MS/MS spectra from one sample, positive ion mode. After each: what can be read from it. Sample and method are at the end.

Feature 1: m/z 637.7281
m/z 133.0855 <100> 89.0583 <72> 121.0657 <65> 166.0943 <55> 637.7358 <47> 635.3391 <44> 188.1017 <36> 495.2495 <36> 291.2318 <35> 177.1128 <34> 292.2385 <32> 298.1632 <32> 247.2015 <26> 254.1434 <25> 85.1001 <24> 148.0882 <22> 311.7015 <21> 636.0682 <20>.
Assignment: Low-mass fragments fit 133.0855 C6H13O3+, 89.0583 C4H9O2+, 85.1001 C6H13+. Often a marker: 133.0855 (polyethylene glycol unit), 89.0583 (polyethylene glycol unit); isomers are possible. Eluted at 365 s.

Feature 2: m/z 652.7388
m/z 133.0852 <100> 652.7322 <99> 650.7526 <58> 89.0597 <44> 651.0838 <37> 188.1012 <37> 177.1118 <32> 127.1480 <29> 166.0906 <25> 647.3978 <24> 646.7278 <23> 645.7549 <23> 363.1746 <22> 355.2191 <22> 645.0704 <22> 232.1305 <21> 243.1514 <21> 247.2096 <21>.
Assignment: Low-mass fragments fit 127.1480 C9H19+, 89.0597 C4H9O2+. Often a marker: 89.0597 (polyethylene glycol unit); isomers are possible. Eluted at 366 s.

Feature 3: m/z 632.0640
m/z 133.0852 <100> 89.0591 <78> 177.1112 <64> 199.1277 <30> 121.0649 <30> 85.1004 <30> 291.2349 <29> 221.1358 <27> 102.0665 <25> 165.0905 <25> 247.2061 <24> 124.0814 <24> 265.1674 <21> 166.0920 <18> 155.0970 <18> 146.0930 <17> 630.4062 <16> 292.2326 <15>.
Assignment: Low-mass fragments fit 121.0649 C8H9O+, 89.0591 C4H9O2+, 85.1004 C6H13+. Often a marker: 89.0591 (polyethylene glycol unit); isomers are possible. Eluted at 367 s.

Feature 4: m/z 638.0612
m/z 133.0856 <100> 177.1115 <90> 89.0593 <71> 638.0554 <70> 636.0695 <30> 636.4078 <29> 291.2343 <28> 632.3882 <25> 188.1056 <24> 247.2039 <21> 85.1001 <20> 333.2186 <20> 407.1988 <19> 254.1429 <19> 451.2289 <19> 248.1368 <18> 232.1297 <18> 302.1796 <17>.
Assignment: Low-mass fragments fit 133.0856 C6H13O3+, 89.0593 C4H9O2+, 85.1001 C6H13+. Often a marker: 133.0856 (polyethylene glycol unit), 89.0593 (polyethylene glycol unit); isomers are possible. Eluted at 368 s.

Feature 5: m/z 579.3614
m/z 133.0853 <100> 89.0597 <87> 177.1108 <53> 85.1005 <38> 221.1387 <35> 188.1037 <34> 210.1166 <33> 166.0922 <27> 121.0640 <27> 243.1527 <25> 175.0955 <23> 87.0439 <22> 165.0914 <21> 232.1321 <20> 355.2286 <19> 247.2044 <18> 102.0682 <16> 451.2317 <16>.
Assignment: Low-mass fragments fit 89.0597 C4H9O2+, 87.0439 C4H7O2+, 85.1005 C6H13+. Often a marker: 89.0597 (polyethylene glycol unit); isomers are possible. Eluted at 369 s.

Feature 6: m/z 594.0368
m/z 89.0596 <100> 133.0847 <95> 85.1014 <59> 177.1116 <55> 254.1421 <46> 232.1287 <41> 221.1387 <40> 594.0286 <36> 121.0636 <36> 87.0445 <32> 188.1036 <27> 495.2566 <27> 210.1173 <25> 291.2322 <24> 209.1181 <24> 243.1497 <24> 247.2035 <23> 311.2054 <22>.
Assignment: Low-mass fragments fit 89.0596 C4H9O2+, 87.0445 C4H7O2+, 85.1014 C6H13+. Often a marker: 89.0596 (polyethylene glycol unit); isomers are possible. Eluted at 369 s.

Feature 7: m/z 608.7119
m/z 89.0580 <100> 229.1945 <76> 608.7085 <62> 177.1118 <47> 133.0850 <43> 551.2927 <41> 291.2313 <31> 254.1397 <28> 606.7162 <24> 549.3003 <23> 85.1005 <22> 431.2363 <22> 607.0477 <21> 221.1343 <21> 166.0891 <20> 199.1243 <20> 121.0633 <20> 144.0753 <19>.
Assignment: Low-mass fragments fit 144.0753 C5H10N3O2+, 85.1005 C6H13+. Eluted at 369 s.

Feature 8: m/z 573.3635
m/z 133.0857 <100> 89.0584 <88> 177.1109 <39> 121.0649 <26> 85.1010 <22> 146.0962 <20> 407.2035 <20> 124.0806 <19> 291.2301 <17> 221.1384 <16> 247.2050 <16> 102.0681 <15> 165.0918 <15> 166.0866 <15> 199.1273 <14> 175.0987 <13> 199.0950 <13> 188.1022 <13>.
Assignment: Ion C30H53O10+, likely [M+H]+ of C30H52O10; structure open. (p = 0.82). Eluted at 369 s.
Peaks: 85.1010 C6H13+ | 89.0584 C4H9O2+ | 121.0649 C8H9O+ | 133.0857 C6H13O3+ | 177.1109 C8H17O4+ | 199.0950 C10H15O4+ | 221.1384 C10H21O5+ | 247.2050 C17H27O+ | 291.2301 C19H31O2+

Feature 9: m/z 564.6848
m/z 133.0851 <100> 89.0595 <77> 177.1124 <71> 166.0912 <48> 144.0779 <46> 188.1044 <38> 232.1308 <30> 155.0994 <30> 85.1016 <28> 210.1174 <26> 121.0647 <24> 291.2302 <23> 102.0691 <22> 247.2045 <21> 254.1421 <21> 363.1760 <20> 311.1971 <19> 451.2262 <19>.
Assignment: Low-mass fragments fit 121.0647 C8H9O+, 89.0595 C4H9O2+, 85.1016 C6H13+. Often a marker: 89.0595 (polyethylene glycol unit); isomers are possible. Eluted at 369 s.

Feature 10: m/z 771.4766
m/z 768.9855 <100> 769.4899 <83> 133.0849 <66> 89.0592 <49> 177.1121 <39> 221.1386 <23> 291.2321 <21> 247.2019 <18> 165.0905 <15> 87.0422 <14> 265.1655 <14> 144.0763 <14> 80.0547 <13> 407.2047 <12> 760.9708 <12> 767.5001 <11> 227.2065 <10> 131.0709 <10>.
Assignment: Low-mass fragments fit 89.0592 C4H9O2+. Often a marker: 89.0592 (polyethylene glycol unit); isomers are possible. Eluted at 370 s.

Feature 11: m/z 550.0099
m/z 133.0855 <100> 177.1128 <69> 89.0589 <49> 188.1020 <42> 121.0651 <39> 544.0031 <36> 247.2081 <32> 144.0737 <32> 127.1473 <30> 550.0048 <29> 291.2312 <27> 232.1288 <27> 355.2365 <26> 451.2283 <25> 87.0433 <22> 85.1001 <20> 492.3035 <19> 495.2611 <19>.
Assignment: Low-mass fragments fit 133.0855 C6H13O3+, 127.1473 C9H19+, 121.0651 C8H9O+, 89.0589 C4H9O2+, 87.0433 C4H7O2+, 85.1001 C6H13+. Often a marker: 133.0855 (polyethylene glycol unit), 89.0589 (polyethylene glycol unit); isomers are possible. Eluted at 370 s.

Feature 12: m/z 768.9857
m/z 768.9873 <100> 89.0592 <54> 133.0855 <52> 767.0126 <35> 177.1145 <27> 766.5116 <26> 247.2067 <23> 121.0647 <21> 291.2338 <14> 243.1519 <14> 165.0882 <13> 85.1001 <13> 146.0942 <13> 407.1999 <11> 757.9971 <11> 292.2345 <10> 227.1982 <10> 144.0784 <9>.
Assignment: Low-mass fragments fit 133.0855 C6H13O3+, 121.0647 C8H9O+, 89.0592 C4H9O2+, 85.1001 C6H13+. Often a marker: 133.0855 (polyethylene glycol unit), 89.0592 (polyethylene glycol unit); isomers are possible. Eluted at 370 s.

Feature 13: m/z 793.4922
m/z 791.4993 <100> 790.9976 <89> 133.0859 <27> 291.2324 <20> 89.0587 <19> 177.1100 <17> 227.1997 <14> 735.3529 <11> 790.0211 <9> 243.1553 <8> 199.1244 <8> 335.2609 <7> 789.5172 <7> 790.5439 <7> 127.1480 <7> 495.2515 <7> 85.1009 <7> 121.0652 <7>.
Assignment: Low-mass fragments fit 133.0859 C6H13O3+, 127.1480 C9H19+, 121.0652 C8H9O+, 89.0587 C4H9O2+, 85.1009 C6H13+. Often a marker: 133.0859 (polyethylene glycol unit), 89.0587 (polyethylene glycol unit); isomers are possible. Eluted at 370 s.

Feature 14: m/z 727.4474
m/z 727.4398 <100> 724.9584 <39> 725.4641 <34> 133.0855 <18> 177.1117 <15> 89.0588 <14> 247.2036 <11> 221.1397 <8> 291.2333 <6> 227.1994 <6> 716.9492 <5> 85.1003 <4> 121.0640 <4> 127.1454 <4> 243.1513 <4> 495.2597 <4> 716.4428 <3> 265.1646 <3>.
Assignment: Low-mass fragments fit 133.0855 C6H13O3+, 89.0588 C4H9O2+, 85.1003 C6H13+. Often a marker: 133.0855 (polyethylene glycol unit), 89.0588 (polyethylene glycol unit); isomers are possible. Eluted at 370 s.

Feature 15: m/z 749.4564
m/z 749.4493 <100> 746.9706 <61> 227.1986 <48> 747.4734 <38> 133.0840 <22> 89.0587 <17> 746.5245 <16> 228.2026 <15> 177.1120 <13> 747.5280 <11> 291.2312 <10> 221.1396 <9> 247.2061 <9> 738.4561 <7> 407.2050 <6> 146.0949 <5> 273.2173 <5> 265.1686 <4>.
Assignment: Low-mass fragments fit 146.0949 C10H12N+, 89.0587 C4H9O2+. Often a marker: 89.0587 (polyethylene glycol unit); isomers are possible. Eluted at 371 s.

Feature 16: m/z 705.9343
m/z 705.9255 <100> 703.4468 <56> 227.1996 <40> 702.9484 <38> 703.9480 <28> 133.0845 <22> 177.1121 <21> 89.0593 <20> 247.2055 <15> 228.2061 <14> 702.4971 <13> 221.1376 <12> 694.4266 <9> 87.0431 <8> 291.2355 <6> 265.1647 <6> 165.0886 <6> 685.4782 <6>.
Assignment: Low-mass fragments fit 89.0593 C4H9O2+, 87.0431 C4H7O2+. Often a marker: 89.0593 (polyethylene glycol unit); isomers are possible. Eluted at 371 s.

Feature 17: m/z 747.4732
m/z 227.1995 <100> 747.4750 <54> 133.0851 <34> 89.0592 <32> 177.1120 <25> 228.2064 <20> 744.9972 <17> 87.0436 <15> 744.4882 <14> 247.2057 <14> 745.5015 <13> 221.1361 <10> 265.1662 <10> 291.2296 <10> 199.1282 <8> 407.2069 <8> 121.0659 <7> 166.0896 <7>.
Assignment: Low-mass fragments fit 89.0592 C4H9O2+, 87.0436 C4H7O2+. Often a marker: 89.0592 (polyethylene glycol unit); isomers are possible. Eluted at 372 s.

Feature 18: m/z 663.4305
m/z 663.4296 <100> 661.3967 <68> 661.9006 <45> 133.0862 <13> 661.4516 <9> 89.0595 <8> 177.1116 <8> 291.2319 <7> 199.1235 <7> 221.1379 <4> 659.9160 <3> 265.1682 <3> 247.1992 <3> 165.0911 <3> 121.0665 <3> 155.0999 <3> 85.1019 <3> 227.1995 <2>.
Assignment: Best ion formula, uncertain: C32H64NaO12+. Eluted at 372 s.

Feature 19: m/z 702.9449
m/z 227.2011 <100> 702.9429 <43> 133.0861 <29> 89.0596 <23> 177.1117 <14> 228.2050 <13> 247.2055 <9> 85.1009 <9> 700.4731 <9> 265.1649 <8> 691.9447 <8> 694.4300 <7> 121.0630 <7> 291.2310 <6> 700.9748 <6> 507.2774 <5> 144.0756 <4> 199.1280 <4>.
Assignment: Low-mass fragments fit 133.0861 C6H13O3+, 89.0596 C4H9O2+, 85.1009 C6H13+. Often a marker: 133.0861 (polyethylene glycol unit), 89.0596 (polyethylene glycol unit); isomers are possible. Eluted at 372 s.

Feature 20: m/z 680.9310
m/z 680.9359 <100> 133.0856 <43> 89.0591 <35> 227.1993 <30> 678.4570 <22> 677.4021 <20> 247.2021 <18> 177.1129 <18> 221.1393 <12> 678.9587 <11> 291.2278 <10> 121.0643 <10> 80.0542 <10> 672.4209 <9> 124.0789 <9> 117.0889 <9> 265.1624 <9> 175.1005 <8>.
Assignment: Low-mass fragments fit 133.0856 C6H13O3+, 89.0591 C4H9O2+. Often a marker: 133.0856 (polyethylene glycol unit), 89.0591 (polyethylene glycol unit); isomers are possible. Eluted at 372 s.

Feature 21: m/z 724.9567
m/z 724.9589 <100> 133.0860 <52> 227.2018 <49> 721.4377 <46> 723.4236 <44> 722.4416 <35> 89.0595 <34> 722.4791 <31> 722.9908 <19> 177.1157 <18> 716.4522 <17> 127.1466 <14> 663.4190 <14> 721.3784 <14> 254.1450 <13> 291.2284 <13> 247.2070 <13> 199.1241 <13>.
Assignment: Low-mass fragments fit 133.0860 C6H13O3+, 127.1466 C9H19+, 89.0595 C4H9O2+. Often a marker: 133.0860 (polyethylene glycol unit), 89.0595 (polyethylene glycol unit); isomers are possible. Eluted at 372 s.

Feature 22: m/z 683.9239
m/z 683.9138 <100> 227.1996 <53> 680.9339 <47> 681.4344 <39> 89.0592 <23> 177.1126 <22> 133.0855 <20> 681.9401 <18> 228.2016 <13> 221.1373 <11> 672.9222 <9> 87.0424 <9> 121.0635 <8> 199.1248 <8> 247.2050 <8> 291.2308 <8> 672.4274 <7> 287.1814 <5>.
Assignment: Low-mass fragments fit 89.0592 C4H9O2+. Often a marker: 89.0592 (polyethylene glycol unit); isomers are possible. Eluted at 372 s.

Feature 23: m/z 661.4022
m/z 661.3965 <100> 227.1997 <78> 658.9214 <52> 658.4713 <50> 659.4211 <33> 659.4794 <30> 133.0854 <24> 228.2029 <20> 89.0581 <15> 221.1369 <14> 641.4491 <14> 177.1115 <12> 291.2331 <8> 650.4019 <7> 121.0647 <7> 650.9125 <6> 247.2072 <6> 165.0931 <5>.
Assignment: Best ion formula, uncertain: C30H61O15+. Eluted at 373 s.

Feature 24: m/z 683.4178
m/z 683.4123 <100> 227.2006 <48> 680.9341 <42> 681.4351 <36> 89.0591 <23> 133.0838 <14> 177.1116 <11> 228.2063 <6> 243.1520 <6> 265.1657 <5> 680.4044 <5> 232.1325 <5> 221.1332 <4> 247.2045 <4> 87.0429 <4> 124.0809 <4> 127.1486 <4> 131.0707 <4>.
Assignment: Low-mass fragments fit 89.0591 C4H9O2+, 87.0429 C4H7O2+. Often a marker: 89.0591 (polyethylene glycol unit); isomers are possible. Eluted at 373 s.

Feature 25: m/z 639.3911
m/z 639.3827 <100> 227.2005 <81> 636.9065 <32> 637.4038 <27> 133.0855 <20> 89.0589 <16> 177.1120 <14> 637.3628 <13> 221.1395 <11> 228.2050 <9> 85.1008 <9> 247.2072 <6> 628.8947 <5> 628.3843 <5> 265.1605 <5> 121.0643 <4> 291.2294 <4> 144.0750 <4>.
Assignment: Low-mass fragments fit 133.0855 C6H13O3+, 89.0589 C4H9O2+, 85.1008 C6H13+. Often a marker: 133.0855 (polyethylene glycol unit), 89.0589 (polyethylene glycol unit); isomers are possible. Eluted at 373 s.

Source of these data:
Sample origin: Homo sapiens
Mass spectrometer: maXis impact HD
Method: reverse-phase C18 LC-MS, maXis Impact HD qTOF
Material: stool (fecal swab)
Extract: 90% ethanol-water
Data set: American Gut Phase 1 - Metabolomics
